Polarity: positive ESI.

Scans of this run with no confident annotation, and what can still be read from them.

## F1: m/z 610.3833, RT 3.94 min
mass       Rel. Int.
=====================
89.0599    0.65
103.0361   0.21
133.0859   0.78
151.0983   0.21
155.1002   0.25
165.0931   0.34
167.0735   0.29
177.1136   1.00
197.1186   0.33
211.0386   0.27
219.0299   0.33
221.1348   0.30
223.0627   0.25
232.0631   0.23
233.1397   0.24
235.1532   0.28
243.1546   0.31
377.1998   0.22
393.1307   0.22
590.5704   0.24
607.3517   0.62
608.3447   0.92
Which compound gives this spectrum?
Small ions: 133.0859 C6H13O3+, 89.0599 C4H9O2+.

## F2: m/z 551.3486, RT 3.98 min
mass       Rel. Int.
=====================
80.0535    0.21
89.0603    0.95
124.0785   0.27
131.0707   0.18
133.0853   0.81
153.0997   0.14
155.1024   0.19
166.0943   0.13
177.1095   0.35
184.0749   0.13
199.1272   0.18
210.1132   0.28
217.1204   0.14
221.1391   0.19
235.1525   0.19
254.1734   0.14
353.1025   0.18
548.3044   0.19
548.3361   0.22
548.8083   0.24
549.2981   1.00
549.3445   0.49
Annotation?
Small ions: 133.0853 C6H13O3+.

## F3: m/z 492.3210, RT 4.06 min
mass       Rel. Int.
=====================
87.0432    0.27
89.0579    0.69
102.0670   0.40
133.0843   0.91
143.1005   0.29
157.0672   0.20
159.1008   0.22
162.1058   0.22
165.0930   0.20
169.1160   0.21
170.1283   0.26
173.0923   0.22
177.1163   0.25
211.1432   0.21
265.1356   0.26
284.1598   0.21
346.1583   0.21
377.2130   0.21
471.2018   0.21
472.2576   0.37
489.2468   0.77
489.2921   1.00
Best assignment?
Small ions: 159.1008 C8H15O3+, 87.0432 C4H7O2+.
